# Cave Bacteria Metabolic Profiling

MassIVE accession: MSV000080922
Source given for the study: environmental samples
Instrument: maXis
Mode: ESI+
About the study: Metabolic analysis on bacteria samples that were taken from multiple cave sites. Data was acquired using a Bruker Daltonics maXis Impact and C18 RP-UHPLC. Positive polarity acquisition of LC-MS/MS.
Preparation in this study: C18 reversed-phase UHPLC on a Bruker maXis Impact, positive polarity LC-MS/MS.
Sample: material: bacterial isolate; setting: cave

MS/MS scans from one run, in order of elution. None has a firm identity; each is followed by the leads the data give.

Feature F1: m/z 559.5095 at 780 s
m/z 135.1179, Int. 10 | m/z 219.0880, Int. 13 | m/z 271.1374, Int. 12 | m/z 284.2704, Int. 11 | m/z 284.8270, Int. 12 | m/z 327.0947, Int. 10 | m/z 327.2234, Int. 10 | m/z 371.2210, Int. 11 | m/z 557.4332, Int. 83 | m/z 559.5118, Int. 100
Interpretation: Small ions: 135.1179 C10H15+.

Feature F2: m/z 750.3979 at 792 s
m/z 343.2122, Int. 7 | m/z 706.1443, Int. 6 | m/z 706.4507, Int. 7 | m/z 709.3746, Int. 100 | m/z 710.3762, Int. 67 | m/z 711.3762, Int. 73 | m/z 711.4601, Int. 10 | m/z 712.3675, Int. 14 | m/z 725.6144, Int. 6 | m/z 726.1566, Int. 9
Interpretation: Formula candidates: C46H56NO8+ (64% of fragment height).

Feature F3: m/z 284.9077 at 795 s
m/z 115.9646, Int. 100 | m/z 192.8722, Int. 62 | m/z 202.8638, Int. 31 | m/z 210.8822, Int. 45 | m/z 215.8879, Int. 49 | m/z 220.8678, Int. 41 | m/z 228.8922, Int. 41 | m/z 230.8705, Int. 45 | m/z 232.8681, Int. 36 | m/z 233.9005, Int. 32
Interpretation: Likely inorganic or metal-containing ion. (p = 0.80)

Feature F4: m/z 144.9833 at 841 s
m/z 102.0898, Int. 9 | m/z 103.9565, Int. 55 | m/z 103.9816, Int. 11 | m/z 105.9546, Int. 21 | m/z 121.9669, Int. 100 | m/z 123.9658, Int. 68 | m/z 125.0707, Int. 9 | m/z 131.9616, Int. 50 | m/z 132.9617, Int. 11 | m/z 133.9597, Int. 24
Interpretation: Likely inorganic or metal-containing ion. (p = 0.80)

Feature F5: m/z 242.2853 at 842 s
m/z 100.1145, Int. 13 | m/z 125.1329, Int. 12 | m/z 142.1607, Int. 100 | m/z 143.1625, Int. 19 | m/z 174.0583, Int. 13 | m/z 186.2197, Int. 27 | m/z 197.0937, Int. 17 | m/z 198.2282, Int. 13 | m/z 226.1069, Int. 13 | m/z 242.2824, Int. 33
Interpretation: [M]+ of C16H36N; best candidate, uncertain: Tetrabutylammonium, CCCC[N+](CCCC)(CCCC)CCCC. Some main peaks are unassigned, so the spectrum may be mixed.
